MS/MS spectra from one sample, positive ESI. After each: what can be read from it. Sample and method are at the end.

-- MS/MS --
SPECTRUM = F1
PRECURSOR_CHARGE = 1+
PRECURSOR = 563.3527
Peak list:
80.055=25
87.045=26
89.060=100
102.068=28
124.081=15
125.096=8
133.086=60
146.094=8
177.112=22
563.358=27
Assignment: Tentative formulas, best first: C27H51N2O10+, score 0.23. Low-mass fragments fit 89.060 C4H9O2+, 87.045 C4H7O2+. Commonly read as 89.060 (polyethylene glycol unit), though other structures fit. tR 4.1 min.

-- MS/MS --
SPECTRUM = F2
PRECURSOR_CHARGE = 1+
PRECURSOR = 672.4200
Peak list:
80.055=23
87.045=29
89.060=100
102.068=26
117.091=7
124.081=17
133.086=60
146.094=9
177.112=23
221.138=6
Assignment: Low-mass fragments fit 89.060 C4H9O2+, 87.045 C4H7O2+. Commonly read as 89.060 (polyethylene glycol unit), though other structures fit. tR 4.1 min.

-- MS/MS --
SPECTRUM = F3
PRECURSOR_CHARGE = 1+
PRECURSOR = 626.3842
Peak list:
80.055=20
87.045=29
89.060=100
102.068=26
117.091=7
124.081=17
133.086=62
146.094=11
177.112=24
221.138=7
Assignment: Low-mass fragments fit 117.091 C6H13O2+, 89.060 C4H9O2+, 87.045 C4H7O2+. Commonly read as 89.060 (polyethylene glycol unit), though other structures fit. tR 4.1 min.

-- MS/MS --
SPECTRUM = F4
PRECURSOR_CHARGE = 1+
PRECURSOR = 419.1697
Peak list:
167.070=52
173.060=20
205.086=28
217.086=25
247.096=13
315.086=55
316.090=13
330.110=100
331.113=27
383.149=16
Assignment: Likely syringaresinol, COc1cc(C2OCC3C(c4cc(OC)c(O)c(OC)c4)OCC23)cc(OC)c1O or a close isomer (C22H26O8, [M+H]+). Confidence 0.80. tR 3.3 min.
Chance of each structure for C22H26O8 [M+H]+: syringaresinol, COc1cc(C2OCC3C(c4cc(OC)c(O)c(OC)c4)OCC23)cc(OC)c1O (0.33); other (0.67)
Peaks: 167.070 = C9H11O3+; 173.060 = C11H9O2+; 205.086 = C12H13O3+; 217.086 = C13H13O3+; 247.096 = C14H15O4+; 315.086 = C17H15O6+; 330.110 = C18H18O6+•; 383.149 = C22H23O6+ loss of 2 H2O

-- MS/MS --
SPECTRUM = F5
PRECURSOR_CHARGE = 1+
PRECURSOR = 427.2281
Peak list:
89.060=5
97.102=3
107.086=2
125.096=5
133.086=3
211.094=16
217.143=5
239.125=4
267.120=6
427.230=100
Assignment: Tentative composition C20H36NaO8+. tR 3.8 min.
Peaks: 89.060 = C4H9O2+; 97.102 = C7H13+; 107.086 = C8H11+; 125.096 = C8H13O+; 211.094 = C9H16NaO4+; 217.143 = C11H21O4+; 239.125 = C11H20NaO4+; 267.120 = C12H20NaO5+; 427.230 = C20H36NaO8+ (precursor)

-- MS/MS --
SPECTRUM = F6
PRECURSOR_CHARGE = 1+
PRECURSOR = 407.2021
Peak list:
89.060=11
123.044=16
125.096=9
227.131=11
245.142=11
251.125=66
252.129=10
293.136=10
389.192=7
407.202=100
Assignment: Likely formula C20H32O7 ([M+Na]+, ion C20H32NaO7+). A better scan would help confirm this. Confidence 0.75. tR 3.4 min.
Peaks: 89.060 = C4H9O2+; 123.044 = C7H7O2+; 125.096 = C8H13O+; 251.125 = C12H20NaO4+; 293.136 = C14H22NaO5+; 389.192 = C20H30NaO6+ loss of H2O; 407.202 = C20H32NaO7+ (precursor)

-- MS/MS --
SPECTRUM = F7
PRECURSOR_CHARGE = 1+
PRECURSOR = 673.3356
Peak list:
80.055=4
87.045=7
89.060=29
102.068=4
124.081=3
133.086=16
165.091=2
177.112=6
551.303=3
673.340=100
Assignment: Tentatively O=C(OCCOCCOCCOCCOCCOCCOCCOCCOCCOCCOCCOCCO)c1ccccc1 (C31H54O14, [M+Na]+). Likely class: Benzene and substituted derivatives. This ion alone may not settle the call. Confidence 0.59. tR 3.7 min.
Peaks: 87.045 = C4H7O2+; 89.060 = C4H9O2+; 165.091 = C10H13O2+; 177.112 = C8H17O4+; 551.303 = C24H48NaO12+; 673.340 = C31H54NaO14+ (precursor)

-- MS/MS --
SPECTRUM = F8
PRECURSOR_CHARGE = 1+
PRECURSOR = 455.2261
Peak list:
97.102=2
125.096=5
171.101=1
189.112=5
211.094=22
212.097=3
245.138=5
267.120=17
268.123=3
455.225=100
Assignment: Tentative composition C21H36NaO9+. tR 4.0 min.
Peaks: 97.102 = C7H13+; 125.096 = C8H13O+; 171.101 = C9H15O3+; 189.112 = C9H17O4+; 211.094 = C9H16NaO4+; 245.138 = C12H21O5+; 267.120 = C12H20NaO5+; 455.225 = C21H36NaO9+ (precursor)

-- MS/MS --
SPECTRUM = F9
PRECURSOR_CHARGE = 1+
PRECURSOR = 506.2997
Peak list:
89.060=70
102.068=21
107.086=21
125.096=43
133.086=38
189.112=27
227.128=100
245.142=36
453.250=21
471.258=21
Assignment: Low-mass fragments fit 107.086 C8H11+, 89.060 C4H9O2+. Commonly read as 89.060 (polyethylene glycol unit), though other structures fit. tR 4.1 min.

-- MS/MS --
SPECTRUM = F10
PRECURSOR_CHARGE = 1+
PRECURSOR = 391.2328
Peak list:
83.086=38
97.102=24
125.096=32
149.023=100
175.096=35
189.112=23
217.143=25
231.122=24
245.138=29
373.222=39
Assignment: Tentative composition C19H35O8+. tR 3.6 min.
Peaks: 83.086 = C6H11+; 97.102 = C7H13+; 125.096 = C8H13O+; 149.023 = C8H5O3+; 175.096 = C8H15O4+; 189.112 = C9H17O4+; 217.143 = C11H21O4+; 231.122 = C11H19O5+; 245.138 = C12H21O5+; 373.222 = C19H33O7+ loss of H2O

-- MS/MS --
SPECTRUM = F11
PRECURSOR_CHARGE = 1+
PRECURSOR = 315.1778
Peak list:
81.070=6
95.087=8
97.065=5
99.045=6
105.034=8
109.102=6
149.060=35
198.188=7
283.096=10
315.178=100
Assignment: Tentatively Octyl beta-D-glucopyranoside, CCCCCCCCOC1OC(CO)C(O)C(O)C1O or a related isomer (C14H28O6, [M+Na]+). This ion alone may not settle the call. Confidence 0.58. tR 3.5 min.
Peaks: 81.070 = C6H9+; 97.065 = C6H9O+; 99.045 = C5H7O2+; 105.034 = C7H5O+; 109.102 = C8H13+; 149.060 = C9H9O2+; 315.178 = C14H28NaO6+ (precursor)

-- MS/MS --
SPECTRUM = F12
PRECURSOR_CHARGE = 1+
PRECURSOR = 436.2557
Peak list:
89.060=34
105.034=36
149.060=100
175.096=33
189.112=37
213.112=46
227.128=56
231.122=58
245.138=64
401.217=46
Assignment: Tentative composition C20H38NO9+. tR 3.8 min.
Peaks: 89.060 = C4H9O2+; 105.034 = C7H5O+; 149.060 = C9H9O2+; 175.096 = C8H15O4+; 189.112 = C9H17O4+; 213.112 = C11H17O4+; 227.128 = C12H19O4+; 231.122 = C11H19O5+; 245.138 = C12H21O5+; 401.217 = C20H33O8+ loss of H2O + NH3

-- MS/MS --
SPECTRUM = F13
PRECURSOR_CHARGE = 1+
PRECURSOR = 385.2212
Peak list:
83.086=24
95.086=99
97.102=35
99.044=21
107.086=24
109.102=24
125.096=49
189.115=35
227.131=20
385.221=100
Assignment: Tentative composition C20H33O7+. This ion alone may not settle the call. Confidence 0.72. tR 4.0 min.
Peaks: 83.086 = C6H11+; 95.086 = C7H11+; 97.102 = C7H13+; 99.044 = C5H7O2+; 107.086 = C8H11+; 109.102 = C8H13+; 125.096 = C8H13O+; 385.221 = C20H33O7+ (precursor)

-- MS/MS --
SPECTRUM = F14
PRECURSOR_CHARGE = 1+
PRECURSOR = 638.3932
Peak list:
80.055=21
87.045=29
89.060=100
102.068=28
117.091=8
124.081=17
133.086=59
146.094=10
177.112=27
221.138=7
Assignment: Likely formula C27H56O15 ([M+NH4]+, ion C27H60NO15+). Confidence 0.71. tR 4.1 min.
Chance of each structure for C27H56O15 [M+NH4]+: OCCOCCOCCOCCOCCOCCOCC(O)COCCOCCOCCOCCOCCOCCO (in silico) (0.11); COC(O)COCCOCCOCCOCCOCCOCCOCCOCCOCCOCCOCCOCCO (0.04); other (0.85)
Peaks: 87.045 = C4H7O2+; 89.060 = C4H9O2+; 117.091 = C6H13O2+; 177.112 = C8H17O4+; 221.138 = C10H21O5+

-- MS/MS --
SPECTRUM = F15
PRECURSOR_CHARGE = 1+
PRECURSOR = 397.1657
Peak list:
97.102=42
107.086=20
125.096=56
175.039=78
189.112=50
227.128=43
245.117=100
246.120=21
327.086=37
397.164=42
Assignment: Tentative composition C23H25O6+. Confidence 0.56. tR 4.0 min.
Peaks: 97.102 = C7H13+; 107.086 = C8H11+; 125.096 = C8H13O+; 175.039 = C10H7O3+; 189.112 = C9H17O4+; 227.128 = C12H19O4+; 245.117 = C15H17O3+; 327.086 = C18H15O6+ loss of C5H10; 397.164 = C23H25O6+ (precursor)

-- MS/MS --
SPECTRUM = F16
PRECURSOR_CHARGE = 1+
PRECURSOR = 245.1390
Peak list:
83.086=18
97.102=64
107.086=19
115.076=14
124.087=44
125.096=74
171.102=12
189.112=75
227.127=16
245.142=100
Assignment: Tentative formulas, best first: C12H21O5+, score 0.84. Top candidate: [M+H]+ of C12H20O5. If C12H21O5+: main product ions: 227.127 C12H19O4+, 189.112 C9H17O4+, 171.102 C9H15O3+, 125.096 C8H13O+, 115.076 C6H11O2+, 107.086 C8H11+, 97.102 C7H13+, 83.086 C6H11+. Mass differences fit C6H10O5 to 83.086. tR 4.1 min.

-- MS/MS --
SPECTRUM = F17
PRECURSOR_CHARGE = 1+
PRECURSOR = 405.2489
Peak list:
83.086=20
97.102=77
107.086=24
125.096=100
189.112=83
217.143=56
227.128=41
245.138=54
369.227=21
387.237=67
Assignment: Tentative composition C20H37O8+. tR 3.8 min.
Peaks: 83.086 = C6H11+; 97.102 = C7H13+; 107.086 = C8H11+; 125.096 = C8H13O+; 189.112 = C9H17O4+; 217.143 = C11H21O4+; 227.128 = C12H19O4+; 245.138 = C12H21O5+; 369.227 = C20H33O6+ loss of 2 H2O; 387.237 = C20H35O7+ loss of H2O

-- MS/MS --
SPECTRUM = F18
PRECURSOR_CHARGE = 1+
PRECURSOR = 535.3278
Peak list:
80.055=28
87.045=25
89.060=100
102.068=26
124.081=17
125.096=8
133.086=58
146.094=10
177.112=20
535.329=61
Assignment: Low-mass fragments fit 125.096 C8H13O+, 89.060 C4H9O2+, 87.045 C4H7O2+. Commonly read as 89.060 (polyethylene glycol unit), though other structures fit. tR 4.0 min.

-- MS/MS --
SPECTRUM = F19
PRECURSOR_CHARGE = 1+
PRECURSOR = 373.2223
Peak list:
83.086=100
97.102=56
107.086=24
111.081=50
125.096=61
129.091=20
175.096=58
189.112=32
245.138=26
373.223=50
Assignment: Tentative composition C19H33O7+. A better scan would help confirm this. Confidence 0.85. tR 3.6 min.
Peaks: 83.086 = C6H11+; 97.102 = C7H13+; 107.086 = C8H11+; 111.081 = C7H11O+; 125.096 = C8H13O+; 129.091 = C7H13O2+; 175.096 = C8H15O4+; 189.112 = C9H17O4+; 245.138 = C12H21O5+; 373.223 = C19H33O7+ (precursor)

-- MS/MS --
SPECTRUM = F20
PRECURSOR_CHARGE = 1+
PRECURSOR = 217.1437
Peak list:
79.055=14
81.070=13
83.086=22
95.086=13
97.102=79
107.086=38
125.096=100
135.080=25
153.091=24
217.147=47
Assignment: Tentatively the lipid MG 8:0;O (C11H22O5, [M+H-H2O]+). Confidence 0.67. tR 4.1 min.
Peaks: 79.055 = C6H7+; 81.070 = C6H9+; 83.086 = C6H11+; 95.086 = C7H11+; 97.102 = C7H13+; 107.086 = C8H11+; 125.096 = C8H13O+ loss of C3H8O3; 135.080 = C9H11O+ loss of C2H10O3; 153.091 = C9H13O2+ loss of C2H8O2

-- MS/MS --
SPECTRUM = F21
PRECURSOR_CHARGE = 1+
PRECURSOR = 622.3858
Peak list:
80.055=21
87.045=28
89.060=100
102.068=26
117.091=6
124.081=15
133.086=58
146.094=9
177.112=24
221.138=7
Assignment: Low-mass fragments fit 89.060 C4H9O2+, 87.045 C4H7O2+. Commonly read as 89.060 (polyethylene glycol unit), though other structures fit. tR 4.0 min.

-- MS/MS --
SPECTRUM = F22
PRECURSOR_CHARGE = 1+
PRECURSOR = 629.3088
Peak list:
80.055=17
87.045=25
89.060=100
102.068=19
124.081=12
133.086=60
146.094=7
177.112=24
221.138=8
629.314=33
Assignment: Low-mass fragments fit 89.060 C4H9O2+, 87.045 C4H7O2+. Commonly read as 89.060 (polyethylene glycol unit), though other structures fit. tR 3.7 min.

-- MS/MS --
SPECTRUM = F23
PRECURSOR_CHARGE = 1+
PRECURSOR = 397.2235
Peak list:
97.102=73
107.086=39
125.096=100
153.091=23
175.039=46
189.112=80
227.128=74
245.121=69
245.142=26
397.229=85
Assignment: Tentative formulas, best first: C22H29N4O3+, score 0.36; C21H33O7+, score 0.12. Low-mass fragments fit 107.086 C8H11+, 97.102 C7H13+. tR 4.0 min.

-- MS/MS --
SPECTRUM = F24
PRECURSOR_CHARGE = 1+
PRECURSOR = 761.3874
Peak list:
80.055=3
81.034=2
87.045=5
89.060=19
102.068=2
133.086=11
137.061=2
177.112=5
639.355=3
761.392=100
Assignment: Low-mass fragments fit 89.060 C4H9O2+, 87.045 C4H7O2+, 81.034 C5H5O+. Commonly read as 89.060 (polyethylene glycol unit), though other structures fit. tR 3.7 min.

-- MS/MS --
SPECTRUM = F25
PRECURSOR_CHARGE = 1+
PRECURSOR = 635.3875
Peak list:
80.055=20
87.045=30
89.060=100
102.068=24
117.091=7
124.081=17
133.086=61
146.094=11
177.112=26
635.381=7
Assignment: Likely HO-PEG14-OH, OCCOCCOCCOCCOCCOCCOCCOCCOCCOCCOCCOCCOCCOCCO (C28H58O15, [M+H]+). A better scan would help confirm this. Confidence 0.73. tR 4.1 min.
Chance of each structure for C28H58O15 [M+H]+: HO-PEG14-OH, OCCOCCOCCOCCOCCOCCOCCOCCOCCOCCOCCOCCOCCOCCO (0.73); other (0.27)
Peaks: 87.045 = C4H7O2+; 89.060 = C4H9O2+ (piece *CCOCCO); 117.091 = C6H13O2+; 177.112 = C8H17O4+ (piece *CCOCCOCCOCCO); 635.381 = C28H59O15+ (precursor)

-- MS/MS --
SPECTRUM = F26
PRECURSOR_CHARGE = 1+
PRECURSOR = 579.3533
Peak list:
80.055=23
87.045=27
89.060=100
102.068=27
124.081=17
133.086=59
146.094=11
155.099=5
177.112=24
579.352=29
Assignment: Tentative composition C32H51O9+. A better scan would help confirm this. Confidence 0.79. tR 4.1 min.
Peaks: 87.045 = C4H7O2+; 579.352 = C32H51O9+ (precursor)

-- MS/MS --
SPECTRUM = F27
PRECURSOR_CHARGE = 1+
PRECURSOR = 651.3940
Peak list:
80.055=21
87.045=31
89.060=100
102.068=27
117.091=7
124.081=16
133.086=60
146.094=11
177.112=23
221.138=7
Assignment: Low-mass fragments fit 117.091 C6H13O2+, 89.060 C4H9O2+, 87.045 C4H7O2+. Commonly read as 89.060 (polyethylene glycol unit), though other structures fit. tR 4.0 min.

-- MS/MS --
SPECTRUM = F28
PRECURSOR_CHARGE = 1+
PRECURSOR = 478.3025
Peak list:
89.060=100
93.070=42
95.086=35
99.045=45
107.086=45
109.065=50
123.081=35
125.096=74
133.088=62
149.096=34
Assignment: Tentative composition C23H44NO9+. Confidence 0.58. tR 4.0 min.
Peaks: 89.060 = C4H9O2+; 93.070 = C7H9+; 95.086 = C7H11+; 99.045 = C5H7O2+; 107.086 = C8H11+; 109.065 = C7H9O+; 123.081 = C8H11O+; 125.096 = C8H13O+; 149.096 = C10H13O+

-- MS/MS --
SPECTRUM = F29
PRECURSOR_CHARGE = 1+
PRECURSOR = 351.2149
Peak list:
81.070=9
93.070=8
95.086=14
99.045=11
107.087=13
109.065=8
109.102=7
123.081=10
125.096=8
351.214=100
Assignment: Low-mass fragments fit 109.102 C8H13+, 109.065 C7H9O+, 99.045 C5H7O2+, 95.086 C7H11+, 93.070 C7H9+, 81.070 C6H9+. tR 4.1 min.

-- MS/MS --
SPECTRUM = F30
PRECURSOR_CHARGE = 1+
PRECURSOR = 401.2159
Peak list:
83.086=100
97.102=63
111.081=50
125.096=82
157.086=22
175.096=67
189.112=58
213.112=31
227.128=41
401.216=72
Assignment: Tentative composition C20H33O8+. Confidence 0.70. tR 3.8 min.
Peaks: 83.086 = C6H11+; 97.102 = C7H13+; 111.081 = C7H11O+; 125.096 = C8H13O+; 157.086 = C8H13O3+; 175.096 = C8H15O4+; 189.112 = C9H17O4+; 213.112 = C11H17O4+; 227.128 = C12H19O4+; 401.216 = C20H33O8+ (precursor)

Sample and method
Listed for the study as a whole: Homo sapiens, environmental samples
Instrument: Orbitrap (Q-Exactive)
Study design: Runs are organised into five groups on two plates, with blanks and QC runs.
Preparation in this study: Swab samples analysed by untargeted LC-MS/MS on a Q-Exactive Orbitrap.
Material: swab
MassIVE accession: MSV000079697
